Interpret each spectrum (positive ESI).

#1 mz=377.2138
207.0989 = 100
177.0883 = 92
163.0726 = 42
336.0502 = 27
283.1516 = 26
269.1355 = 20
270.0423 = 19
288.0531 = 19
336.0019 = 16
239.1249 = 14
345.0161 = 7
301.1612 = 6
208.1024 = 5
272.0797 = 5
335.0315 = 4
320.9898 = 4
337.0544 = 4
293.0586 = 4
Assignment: [M+H]+ of C14H28N6O6; best candidate, uncertain: COCN(CO)c1nc(N(COC)COC)nc(N(COC)COC)n1. A better scan would help confirm this. Eluted at 4.4 min.
Peak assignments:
- 301.1612 C11H21N6O4+
- 283.1516 C11H19N6O3+
- 207.0989 C8H11N6O+
- 177.0883 C7H9N6+
- 163.0726 C6H7N6+
Candidates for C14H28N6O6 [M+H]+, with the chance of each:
- COCN(CO)c1nc(N(COC)COC)nc(N(COC)COC)n1: 67%
- something else: 33%

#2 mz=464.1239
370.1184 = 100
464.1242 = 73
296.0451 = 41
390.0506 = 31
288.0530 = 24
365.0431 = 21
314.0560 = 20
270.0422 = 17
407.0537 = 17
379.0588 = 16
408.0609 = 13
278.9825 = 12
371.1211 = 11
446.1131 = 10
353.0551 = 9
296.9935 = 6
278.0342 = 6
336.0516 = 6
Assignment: Neutral losses: H2O to 446.1131, C4H8 to 408.0609. Eluted at 4.4 min.

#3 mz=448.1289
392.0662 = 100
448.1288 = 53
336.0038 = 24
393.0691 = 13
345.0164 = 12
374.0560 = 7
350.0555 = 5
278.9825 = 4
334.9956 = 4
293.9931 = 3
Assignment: Reads as metal adduct ion. Eluted at 4.4 min.

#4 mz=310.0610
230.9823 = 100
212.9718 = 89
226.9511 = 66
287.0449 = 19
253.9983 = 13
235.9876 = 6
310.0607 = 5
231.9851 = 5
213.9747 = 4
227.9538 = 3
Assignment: Reads as inorganic or metal-containing ion. Eluted at 4.4 min.

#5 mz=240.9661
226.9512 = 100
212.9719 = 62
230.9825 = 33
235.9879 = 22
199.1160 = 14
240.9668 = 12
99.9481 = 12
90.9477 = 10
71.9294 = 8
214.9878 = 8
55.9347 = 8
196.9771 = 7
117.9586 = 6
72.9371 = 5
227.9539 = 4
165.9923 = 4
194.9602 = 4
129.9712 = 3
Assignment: Reads as inorganic or metal-containing ion. Eluted at 4.4 min.

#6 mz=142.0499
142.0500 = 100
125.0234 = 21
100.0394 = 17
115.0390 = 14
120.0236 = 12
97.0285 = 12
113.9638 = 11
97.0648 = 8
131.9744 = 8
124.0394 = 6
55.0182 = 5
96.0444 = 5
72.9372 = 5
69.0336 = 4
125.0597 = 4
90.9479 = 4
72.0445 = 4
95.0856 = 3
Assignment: The ion is C6H8NO3+. A better scan would help confirm this. Eluted at 4.4 min.
Peak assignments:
- 142.0500 C6H8NO3+ (precursor)
- 125.0234 C6H5O3+
- 124.0394 C6H6NO2+
- 115.0390 C5H7O3+
- 100.0394 C4H6NO2+
- 97.0285 C5H5O2+
- 96.0444 C5H6NO+
- 72.0445 C3H6NO+
- 69.0336 C4H5O+
- 55.0182 C3H3O+

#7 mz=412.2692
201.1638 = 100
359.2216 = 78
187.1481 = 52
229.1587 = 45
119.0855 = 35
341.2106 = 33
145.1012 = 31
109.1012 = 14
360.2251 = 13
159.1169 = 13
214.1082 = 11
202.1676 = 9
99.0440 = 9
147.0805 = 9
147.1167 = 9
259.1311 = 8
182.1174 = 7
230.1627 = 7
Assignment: Ion C22H38NO6+, likely [M+NH4]+ of C22H34O6; structure open. Eluted at 4.5 min.
Peak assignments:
- 359.2216 C22H31O4+
- 341.2106 C22H29O3+
- 214.1082 C10H16NO4+
- 201.1638 C15H21+
- 187.1481 C14H19+
- 182.1174 C10H16NO2+
- 159.1169 C12H15+
- 147.1167 C11H15+
- 147.0805 C10H11O+
- 145.1012 C11H13+
- 119.0855 C9H11+
- 109.1012 C8H13+
- 99.0440 C5H7O2+

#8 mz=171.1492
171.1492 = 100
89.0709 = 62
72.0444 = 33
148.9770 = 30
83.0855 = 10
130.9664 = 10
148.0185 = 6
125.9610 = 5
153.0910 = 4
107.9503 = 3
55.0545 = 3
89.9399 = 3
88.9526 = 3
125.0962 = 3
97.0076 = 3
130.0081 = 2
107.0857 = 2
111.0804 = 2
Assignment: Ion C9H19N2O+, likely [M+H]+ of C9H18N2O; structure open. Eluted at 4.5 min.
Peak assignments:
- 171.1492 C9H19N2O+ (precursor)
- 125.0962 C8H13O+
- 89.0709 C3H9N2O+
- 83.0855 C6H11+
- 72.0444 C3H6NO+
- 55.0545 C4H7+
Candidates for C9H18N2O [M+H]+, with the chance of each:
- 3-Cyclohexyl-1,1-dimethylurea, CN(C)C(=O)NC1CCCCC1: 48%
- something else: 52%

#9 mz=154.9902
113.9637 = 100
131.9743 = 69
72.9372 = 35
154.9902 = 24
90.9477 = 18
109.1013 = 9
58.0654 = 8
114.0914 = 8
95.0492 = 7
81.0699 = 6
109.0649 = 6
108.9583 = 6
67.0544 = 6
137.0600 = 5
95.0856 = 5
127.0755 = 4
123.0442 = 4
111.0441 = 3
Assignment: Reads as inorganic or metal-containing ion. Eluted at 4.5 min.

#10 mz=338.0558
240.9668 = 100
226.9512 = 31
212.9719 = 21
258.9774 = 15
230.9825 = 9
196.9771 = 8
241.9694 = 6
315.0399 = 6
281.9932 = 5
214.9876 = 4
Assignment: Reads as inorganic or metal-containing ion. Eluted at 4.5 min.

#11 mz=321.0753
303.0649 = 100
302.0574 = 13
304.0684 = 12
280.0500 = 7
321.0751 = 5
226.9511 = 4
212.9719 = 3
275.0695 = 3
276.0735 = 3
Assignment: Neutral losses: H2O to 303.0649. Formula candidates: C19H13O5+ 0.85; C11H17N2O7S+ 0.12. Eluted at 4.5 min.

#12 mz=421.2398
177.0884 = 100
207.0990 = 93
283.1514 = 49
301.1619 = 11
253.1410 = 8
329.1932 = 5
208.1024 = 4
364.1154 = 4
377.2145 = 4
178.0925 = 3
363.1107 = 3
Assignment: Likely COCOCN(COC)c1nc(N(COC)COC)nc(N(COC)COC)n1 (C16H32N6O7, [M+H]+). Eluted at 4.5 min.
Peak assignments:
- 329.1932 C13H25N6O4+
- 301.1619 C11H21N6O4+
- 207.0990 C8H11N6O+
- 177.0884 C7H9N6+
Candidates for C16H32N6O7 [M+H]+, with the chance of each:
- COCOCN(COC)c1nc(N(COC)COC)nc(N(COC)COC)n1: 76%
- something else: 24%

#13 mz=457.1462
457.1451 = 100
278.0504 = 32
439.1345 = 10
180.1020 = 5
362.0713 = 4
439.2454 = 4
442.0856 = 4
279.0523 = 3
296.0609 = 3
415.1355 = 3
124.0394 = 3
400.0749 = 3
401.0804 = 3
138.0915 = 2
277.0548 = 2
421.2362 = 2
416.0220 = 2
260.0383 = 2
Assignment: Ion formula probably C22H26NaO9+. A better scan would help confirm this. Eluted at 4.5 min.

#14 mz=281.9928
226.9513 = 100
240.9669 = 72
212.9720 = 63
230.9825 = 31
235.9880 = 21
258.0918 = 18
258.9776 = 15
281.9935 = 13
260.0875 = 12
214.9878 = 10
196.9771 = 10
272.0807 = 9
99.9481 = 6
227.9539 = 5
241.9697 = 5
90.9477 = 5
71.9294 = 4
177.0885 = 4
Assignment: Reads as inorganic or metal-containing ion. Eluted at 4.6 min.

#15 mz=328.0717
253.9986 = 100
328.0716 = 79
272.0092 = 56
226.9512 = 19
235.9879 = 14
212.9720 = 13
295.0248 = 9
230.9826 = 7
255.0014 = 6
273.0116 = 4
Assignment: Reads as iron adduct ion (FeC12H20N2O5+). Eluted at 4.6 min.

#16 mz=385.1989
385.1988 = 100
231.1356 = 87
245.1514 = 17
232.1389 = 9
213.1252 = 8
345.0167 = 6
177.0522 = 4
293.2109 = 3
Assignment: Ion C21H30NaO5+, likely [M+Na]+ of C21H30O5; structure open. Eluted at 4.6 min.
Peak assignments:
- 385.1988 C21H30NaO5+ (precursor)
- 245.1514 C14H22NaO2+
- 231.1356 C13H20NaO2+
- 213.1252 C13H18NaO+
- 177.0522 C8H10NaO3+

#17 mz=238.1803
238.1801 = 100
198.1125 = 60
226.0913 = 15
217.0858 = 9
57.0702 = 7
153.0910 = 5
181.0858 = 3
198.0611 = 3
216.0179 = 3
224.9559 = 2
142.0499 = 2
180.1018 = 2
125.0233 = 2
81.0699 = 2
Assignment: The ion is C14H24NO2+. A better scan would help confirm this. Eluted at 4.6 min.

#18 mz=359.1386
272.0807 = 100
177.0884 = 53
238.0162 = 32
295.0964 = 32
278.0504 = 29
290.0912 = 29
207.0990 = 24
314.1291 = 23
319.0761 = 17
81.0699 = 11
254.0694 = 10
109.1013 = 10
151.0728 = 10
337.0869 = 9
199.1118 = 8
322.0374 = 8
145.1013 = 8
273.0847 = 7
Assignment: Low-mass fragments fit 145.1013 C11H13+, 109.1013 C8H13+, 81.0699 C6H9+. Eluted at 4.6 min.

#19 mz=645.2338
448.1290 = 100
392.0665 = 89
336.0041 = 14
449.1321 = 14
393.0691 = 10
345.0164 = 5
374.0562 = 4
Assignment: Ion formula probably C33H39O13+. The selected precursor is its M+2 isotope peak. Eluted at 4.7 min.

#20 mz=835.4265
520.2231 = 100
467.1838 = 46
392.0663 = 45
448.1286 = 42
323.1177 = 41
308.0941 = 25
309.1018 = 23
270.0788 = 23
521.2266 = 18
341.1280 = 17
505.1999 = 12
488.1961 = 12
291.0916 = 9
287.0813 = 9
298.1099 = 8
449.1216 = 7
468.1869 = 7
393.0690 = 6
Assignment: Ion formula probably C30H60N12NaO14+. Another ion of the same compound would help confirm this. Eluted at 4.7 min.

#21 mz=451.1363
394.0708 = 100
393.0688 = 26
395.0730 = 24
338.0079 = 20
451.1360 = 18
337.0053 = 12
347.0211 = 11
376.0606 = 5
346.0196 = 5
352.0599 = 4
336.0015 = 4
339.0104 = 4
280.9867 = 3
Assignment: The ion is C23H24NaO8+. Another ion of the same compound would help confirm this. Some main peaks are unassigned, so the spectrum may be mixed. Eluted at 4.7 min.

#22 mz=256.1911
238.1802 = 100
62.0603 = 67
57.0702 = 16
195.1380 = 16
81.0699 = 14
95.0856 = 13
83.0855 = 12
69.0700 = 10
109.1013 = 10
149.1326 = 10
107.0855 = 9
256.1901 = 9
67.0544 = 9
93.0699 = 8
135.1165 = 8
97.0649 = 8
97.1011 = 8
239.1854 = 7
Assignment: A weak lead: NAE 12:2;O, C14H25NO3, [M+H]+. Eluted at 4.7 min.
Peak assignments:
- 256.1901 C14H26NO3+ (precursor)
- 238.1802 C14H24NO2+
- 195.1380 C12H19O2+
- 149.1326 C11H17+
- 135.1165 C10H15+
- 109.1013 C8H13+
- 107.0855 C8H11+
- 97.1011 C7H13+
- 97.0649 C6H9O+
- 95.0856 C7H11+
- 93.0699 C7H9+
- 83.0855 C6H11+
- 81.0699 C6H9+
- 69.0700 C5H9+
- 67.0544 C5H7+
- 62.0603 C2H8NO+
- 57.0702 C4H9+

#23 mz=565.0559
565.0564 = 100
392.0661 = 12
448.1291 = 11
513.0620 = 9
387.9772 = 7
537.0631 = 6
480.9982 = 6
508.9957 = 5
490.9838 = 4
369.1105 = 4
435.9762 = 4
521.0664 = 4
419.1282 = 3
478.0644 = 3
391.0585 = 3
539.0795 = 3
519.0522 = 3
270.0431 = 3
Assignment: Neutral losses: CO2 to 521.0664. Eluted at 4.7 min.

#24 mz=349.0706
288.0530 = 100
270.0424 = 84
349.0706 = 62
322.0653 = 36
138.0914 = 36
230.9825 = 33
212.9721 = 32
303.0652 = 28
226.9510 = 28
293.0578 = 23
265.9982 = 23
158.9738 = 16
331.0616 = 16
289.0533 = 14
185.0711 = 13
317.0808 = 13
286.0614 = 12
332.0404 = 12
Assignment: The ion is C20H13O6+. A better scan would help confirm this. Some main peaks are unassigned, so the spectrum may be mixed. Eluted at 4.7 min.

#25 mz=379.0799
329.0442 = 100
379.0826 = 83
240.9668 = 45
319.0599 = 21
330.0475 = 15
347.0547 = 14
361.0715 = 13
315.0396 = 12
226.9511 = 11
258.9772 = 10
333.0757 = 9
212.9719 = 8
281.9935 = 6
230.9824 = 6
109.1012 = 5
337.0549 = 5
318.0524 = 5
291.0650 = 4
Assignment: Ion formula probably C21H15O7+. A better scan would help confirm this. Eluted at 4.7 min.
Peak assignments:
- 379.0826 C21H15O7+ (precursor)
- 361.0715 C21H13O6+
- 347.0547 C20H11O6+
- 333.0757 C20H13O5+
- 319.0599 C19H11O5+
- 291.0650 C18H11O4+

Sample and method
Instrument: Q Exactive
Method: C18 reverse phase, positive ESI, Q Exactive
Run type: standard
Material: altertoxin II
Extract: ethyl acetate
Data set: Chemical and Genetic Fungal Diversity
Tags: LCMS, ALTERNARIA
MassIVE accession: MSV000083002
